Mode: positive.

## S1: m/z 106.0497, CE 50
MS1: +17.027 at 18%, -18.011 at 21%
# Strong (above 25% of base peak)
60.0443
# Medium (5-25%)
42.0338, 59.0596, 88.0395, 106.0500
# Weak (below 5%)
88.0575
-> Likely SERINE, NC(CO)C(=O)O (C3H7NO3, [M+H]+). Elutes at 10.9 min.
Possible structures for C3H7NO3 [M+H]+ (probability): SERINE, NC(CO)C(=O)O, p=0.72; not listed, p=0.28
Annotated peaks: 42.0338 C2H4N+ (CH2O2 + H2O lost); 60.0443 C2H6NO+ (CH2O2 lost); 88.0395 C3H6NO2+ (H2O lost); 106.0500 C3H8NO3+ (precursor)

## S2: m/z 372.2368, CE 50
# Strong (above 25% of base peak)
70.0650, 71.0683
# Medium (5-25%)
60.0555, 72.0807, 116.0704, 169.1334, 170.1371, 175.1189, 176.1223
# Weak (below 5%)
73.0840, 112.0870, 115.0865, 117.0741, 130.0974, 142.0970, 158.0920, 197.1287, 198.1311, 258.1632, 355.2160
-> Low-mass fragments fit 169.1334 C9H17N2O+, 116.0704 C5H10NO2+, 72.0807 C4H10N+, 70.0650 C4H8N+. Formula: undetermined. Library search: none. The spectrum may be mixed. Elutes at 10.9 min.

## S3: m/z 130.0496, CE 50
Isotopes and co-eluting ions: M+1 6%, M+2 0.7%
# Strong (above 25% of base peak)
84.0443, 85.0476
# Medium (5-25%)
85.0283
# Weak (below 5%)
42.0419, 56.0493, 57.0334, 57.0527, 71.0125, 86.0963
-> Composition C5H8NO3+; not identified further. Much of the strong signal is not assigned to this ion. Elutes at 10.9 min.

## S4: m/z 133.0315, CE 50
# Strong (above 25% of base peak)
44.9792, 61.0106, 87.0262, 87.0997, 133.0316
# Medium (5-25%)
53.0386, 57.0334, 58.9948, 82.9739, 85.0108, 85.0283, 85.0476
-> Likely formula C5H8O2S ([M+H]+, ion C5H9O2S+). The spectrum may be mixed. Elutes at 10.9 min.
Possible structures for C5H8O2S [M+H]+ (probability): 3-methylsulfanyloxolan-2-one, CSC1CCOC1=O, p=0.19; not listed, p=0.81
Annotated peaks: 44.9792 CHS+ (C4H8O2 lost); 53.0386 C4H5+ (CH4O2S lost); 57.0334 C3H5O+ (C2H4OS lost); 58.9948 C2H3S+ (C3H6O2 lost); 61.0106 C2H5S+ (C3H4O2 lost); 85.0108 C4H5S+ (CH4O2 lost); 85.0283 C4H5O2+ (CH4S lost); 87.0262 C4H7S+ (CH2O2 lost); 133.0316 C5H9O2S+ (precursor)

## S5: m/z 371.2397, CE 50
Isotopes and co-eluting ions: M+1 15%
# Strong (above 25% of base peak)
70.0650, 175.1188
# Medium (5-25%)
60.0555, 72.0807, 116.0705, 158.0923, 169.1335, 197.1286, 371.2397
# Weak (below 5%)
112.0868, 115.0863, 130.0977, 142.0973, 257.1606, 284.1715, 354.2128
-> Tentatively prolylvalylarginine, CC(C)C(NC(=O)C1CCCN1)C(=O)NC(CCCN=C(N)N)C(=O)O or a related isomer (C16H30N6O4, [M+H]+). Likely class: Polypeptides. Elutes at 10.9 min.
Possible structures for C16H30N6O4 [M+H]+ (probability): prolylvalylarginine, CC(C)C(NC(=O)C1CCCN1)C(=O)NC(CCCN=C(N)N)C(=O)O, p=0.66; not listed, p=0.34
Annotated peaks: 70.0650 C4H8N+; 72.0807 C4H10N+; 112.0868 C5H10N3+; 116.0705 C5H10NO2+; 158.0923 C6H12N3O2+; 169.1335 C9H17N2O+; 175.1188 C6H15N4O2+; 197.1286 C10H17N2O2+; 354.2128 C16H28N5O4+ (NH3 lost); 371.2397 C16H31N6O4+ (precursor)

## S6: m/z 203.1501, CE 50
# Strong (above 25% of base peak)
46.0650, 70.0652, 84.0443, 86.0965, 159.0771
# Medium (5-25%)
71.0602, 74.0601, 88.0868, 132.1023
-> Likely formula C8H18N4O2 ([M+H]+, ion C8H19N4O2+). Likely class: Carboxylic acids and derivatives. The spectrum may be mixed. Elutes at 10.9 min.
Annotated peaks: 46.0650 C2H8N+; 70.0652 C4H8N+; 71.0602 C3H7N2+; 74.0601 C3H8NO+; 84.0443 C4H6NO+; 86.0965 C5H12N+; 88.0868 C3H10N3+; 132.1023 C6H14NO2+ (C2H5N3 lost)

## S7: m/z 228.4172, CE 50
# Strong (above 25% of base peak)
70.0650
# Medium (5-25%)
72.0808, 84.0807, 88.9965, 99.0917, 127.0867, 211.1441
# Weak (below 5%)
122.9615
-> Formula: undetermined. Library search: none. Elutes at 10.9 min.

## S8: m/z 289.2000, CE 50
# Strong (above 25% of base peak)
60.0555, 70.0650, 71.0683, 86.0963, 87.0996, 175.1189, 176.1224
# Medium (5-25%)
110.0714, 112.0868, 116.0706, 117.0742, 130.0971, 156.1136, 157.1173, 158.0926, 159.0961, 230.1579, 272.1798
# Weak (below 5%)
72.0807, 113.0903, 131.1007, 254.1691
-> Low-mass fragments fit 158.0926 C6H12N3O2+, 130.0971 C5H12N3O+, 112.0868 C5H10N3+, 110.0714 C5H8N3+, 86.0963 C5H12N+, 70.0650 C4H8N+. Formula: undetermined. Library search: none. The spectrum may be mixed. Elutes at 10.9 min.

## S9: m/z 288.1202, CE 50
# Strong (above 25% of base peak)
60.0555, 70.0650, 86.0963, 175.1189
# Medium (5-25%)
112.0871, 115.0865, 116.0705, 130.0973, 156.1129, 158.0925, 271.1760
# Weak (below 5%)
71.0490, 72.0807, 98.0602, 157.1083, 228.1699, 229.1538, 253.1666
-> [M+H]+ of C11H18N4O3S; probably methionylhistidine, CSCCC(N)C(=O)NC(Cc1cnc[nH]1)C(=O)O or a near isomer. What was isolated is the M+1 isotope of that ion. The spectrum may be mixed. Elutes at 10.9 min.

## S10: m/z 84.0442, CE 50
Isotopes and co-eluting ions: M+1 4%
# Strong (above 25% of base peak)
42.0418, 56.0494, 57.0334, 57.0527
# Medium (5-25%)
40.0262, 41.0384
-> Best ion formula, uncertain: C4H6NO+. May be an in-source fragment. Much of the strong signal is not assigned to this ion. Elutes at 10.9 min.

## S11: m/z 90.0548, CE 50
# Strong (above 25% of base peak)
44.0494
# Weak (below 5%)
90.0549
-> Likely formula C3H7NO2 ([M+H]+, ion C3H8NO2+). This scan alone may not settle the call. Elutes at 10.9 min.
Possible structures for C3H7NO2 [M+H]+ (probability): Alanine, CC(N)C(=O)O, p=0.31; Sarcosine, CNCC(=O)O, p=0.03; beta-Alanine, NCCC(=O)O, p=0.03; not listed, p=0.63
Annotated peaks: 44.0494 C2H6N+ (CH2O2 lost); 90.0549 C3H8NO2+ (precursor)

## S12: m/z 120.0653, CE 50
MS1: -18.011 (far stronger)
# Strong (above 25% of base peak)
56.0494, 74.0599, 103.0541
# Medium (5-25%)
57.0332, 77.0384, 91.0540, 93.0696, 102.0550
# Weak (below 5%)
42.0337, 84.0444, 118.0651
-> Composition C4H10NO3+; not identified further. Likely class: Carboxylic acids and derivatives. Elutes at 10.9 min.
Annotated peaks: 56.0494 C3H6N+ (CH2O2 + H2O lost); 57.0332 C3H5O+ (CH5NO2 lost); 74.0599 C3H8NO+ (CH2O2 lost); 102.0550 C4H8NO2+ (H2O lost)

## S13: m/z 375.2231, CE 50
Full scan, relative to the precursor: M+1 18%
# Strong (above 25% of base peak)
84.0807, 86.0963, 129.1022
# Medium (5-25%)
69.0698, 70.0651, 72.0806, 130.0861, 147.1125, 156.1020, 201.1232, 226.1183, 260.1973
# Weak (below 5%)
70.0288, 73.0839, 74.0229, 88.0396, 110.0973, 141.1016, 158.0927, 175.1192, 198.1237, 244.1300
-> Likely formula C16H30N4O6 ([M+H]+, ion C16H31N4O6+). Elutes at 10.9 min.
Possible structures for C16H30N4O6 [M+H]+ (probability): isoleucylaspartyllysine, CCC(C)C(N)C(=O)NC(CC(=O)O)C(=O)NC(CCCCN)C(=O)O, p=0.24; leucylaspartyllysine, CC(C)CC(N)C(=O)NC(CC(=O)O)C(=O)NC(CCCCN)C(=O)O, p=0.07; not listed, p=0.69
Annotated peaks: 69.0698 C5H9+; 70.0288 C3H4NO+; 70.0651 C4H8N+; 72.0806 C4H10N+; 84.0807 C5H10N+; 86.0963 C5H12N+; 129.1022 C6H13N2O+; 130.0861 C6H12NO2+; 147.1125 C6H15N2O2+; 156.1020 C8H14NO2+; 198.1237 C9H16N3O2+; 201.1232 C9H17N2O3+; 226.1183 C10H16N3O3+; 260.1973 C12H26N3O3+

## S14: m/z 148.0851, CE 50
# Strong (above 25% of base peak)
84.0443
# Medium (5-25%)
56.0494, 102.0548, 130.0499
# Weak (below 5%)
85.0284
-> Low-mass fragments fit 102.0548 C4H8NO2+, 56.0494 C3H6N+. Formula: undetermined. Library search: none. The spectrum may be mixed. Elutes at 10.9 min.

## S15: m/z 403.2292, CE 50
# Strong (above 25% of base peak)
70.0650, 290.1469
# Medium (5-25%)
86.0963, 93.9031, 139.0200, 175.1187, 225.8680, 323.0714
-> Best ion formula, uncertain: C16H31N6O6+. Elutes at 10.9 min.
Possible structures for C16H30N6O6 [M+H]+ (probability): isoleucylaspartylarginine, CCC(C)C(N)C(=O)NC(CC(=O)O)C(=O)NC(CCCN=C(N)N)C(=O)O, p=0.15; leucylaspartylarginine, CC(C)CC(N)C(=O)NC(CC(=O)O)C(=O)NC(CCCN=C(N)N)C(=O)O, p=0.03; not listed, p=0.82
Annotated peaks: 70.0650 C4H8N+; 86.0963 C5H12N+; 175.1187 C6H15N4O2+

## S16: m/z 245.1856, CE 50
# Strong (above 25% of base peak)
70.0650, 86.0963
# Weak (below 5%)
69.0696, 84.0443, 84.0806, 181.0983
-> Composition C12H25N2O3+; not identified further. This scan alone may not settle the call. The spectrum may be mixed. Elutes at 10.9 min.
Possible structures for C12H24N2O3 [M+H]+ (probability): 6-amino-2-(hexanoylamino)hexanoic acid, CCCCCC(=O)NC(CCCCN)C(=O)O, p=0.10; Ornithine-C7:0, CCCCCCC(=O)NC(CCCN)C(=O)O, p=0.04; not listed, p=0.86
Annotated peaks: 70.0650 C4H8N+; 86.0963 C5H12N+

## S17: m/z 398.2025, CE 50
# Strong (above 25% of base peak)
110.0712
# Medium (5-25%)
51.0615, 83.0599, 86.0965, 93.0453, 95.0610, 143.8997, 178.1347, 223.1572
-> Tentatively CCC(C)C(NC(=O)C(N)Cc1cnc[nH]1)C(=O)NC(CCC(=O)O)C(=O)O or a related isomer (C17H27N5O6, [M+H]+). Elutes at 10.9 min.
Possible structures for C17H27N5O6 [M+H]+ (probability): CCC(C)C(NC(=O)C(N)Cc1cnc[nH]1)C(=O)NC(CCC(=O)O)C(=O)O, p=0.40; CC(C)CC(NC(=O)C(N)Cc1cnc[nH]1)C(=O)NC(CCC(=O)O)C(=O)O, p=0.08; not listed, p=0.52
Annotated peaks: 83.0599 C4H7N2+; 86.0965 C5H12N+; 93.0453 C5H5N2+; 95.0610 C5H7N2+; 110.0712 C5H8N3+; 178.1347 C12H18O+•; 223.1572 C13H21NO2+•

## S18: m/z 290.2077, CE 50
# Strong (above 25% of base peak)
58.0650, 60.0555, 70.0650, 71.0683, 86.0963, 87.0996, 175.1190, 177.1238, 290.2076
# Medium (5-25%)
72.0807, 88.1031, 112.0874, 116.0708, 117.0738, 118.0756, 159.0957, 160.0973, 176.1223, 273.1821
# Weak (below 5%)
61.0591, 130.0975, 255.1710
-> Low-mass fragments fit 116.0708 C5H10NO2+, 86.0963 C5H12N+, 72.0807 C4H10N+, 70.0650 C4H8N+, 58.0650 C3H8N+. Formula: undetermined. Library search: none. Elutes at 10.9 min.

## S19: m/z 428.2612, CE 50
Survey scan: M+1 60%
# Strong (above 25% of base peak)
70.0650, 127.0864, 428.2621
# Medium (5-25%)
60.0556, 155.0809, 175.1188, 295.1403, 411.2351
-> Low-mass fragments fit 155.0809 C7H11N2O2+, 127.0864 C6H11N2O+, 70.0650 C4H8N+. Formula: undetermined. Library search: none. Elutes at 10.9 min.

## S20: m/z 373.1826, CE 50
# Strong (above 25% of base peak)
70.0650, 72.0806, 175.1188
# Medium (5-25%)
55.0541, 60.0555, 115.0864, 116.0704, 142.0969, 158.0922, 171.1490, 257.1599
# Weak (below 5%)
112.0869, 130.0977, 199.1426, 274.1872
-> Low-mass fragments fit 171.1490 C9H19N2O+, 158.0922 C6H12N3O2+, 116.0704 C5H10NO2+, 115.0864 C5H11N2O+, 72.0806 C4H10N+, 70.0650 C4H8N+, 55.0541 C4H7+. Formula: undetermined. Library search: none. The spectrum may be mixed. Elutes at 10.9 min.

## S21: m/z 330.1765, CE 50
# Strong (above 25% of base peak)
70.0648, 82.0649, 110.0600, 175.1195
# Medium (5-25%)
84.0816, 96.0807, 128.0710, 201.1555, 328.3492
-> Likely formula C13H23N5O5 ([M+H]+, ion C13H24N5O5+). This scan alone may not settle the call. Elutes at 10.9 min.
Annotated peaks: 70.0648 C4H8N+; 82.0649 C5H8N+; 84.0816 C5H10N+; 96.0807 C6H10N+; 110.0600 C6H8NO+; 128.0710 C6H10NO2+; 175.1195 C6H15N4O2+

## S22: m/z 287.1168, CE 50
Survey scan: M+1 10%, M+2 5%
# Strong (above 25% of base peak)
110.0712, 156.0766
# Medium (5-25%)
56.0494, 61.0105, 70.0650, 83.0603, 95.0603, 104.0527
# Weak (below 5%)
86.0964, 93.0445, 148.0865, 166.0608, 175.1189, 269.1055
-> [M+H]+ of C11H18N4O3S; probably methionylhistidine, CSCCC(N)C(=O)NC(Cc1cnc[nH]1)C(=O)O or a near isomer. Elutes at 10.9 min.
Possible structures for C11H18N4O3S [M+H]+ (probability): methionylhistidine, CSCCC(N)C(=O)NC(Cc1cnc[nH]1)C(=O)O, p=0.76; not listed, p=0.24
Annotated peaks: 56.0494 C3H6N+; 61.0105 C2H5S+; 70.0650 C4H8N+; 83.0603 C4H7N2+; 86.0964 C5H12N+; 93.0445 C5H5N2+; 95.0603 C5H7N2+; 104.0527 C4H10NS+; 110.0712 C5H8N3+; 156.0766 C6H10N3O2+; 175.1189 C6H15N4O2+

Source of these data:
Instrument: Thermo Orbitrap Exploris 240
Sample: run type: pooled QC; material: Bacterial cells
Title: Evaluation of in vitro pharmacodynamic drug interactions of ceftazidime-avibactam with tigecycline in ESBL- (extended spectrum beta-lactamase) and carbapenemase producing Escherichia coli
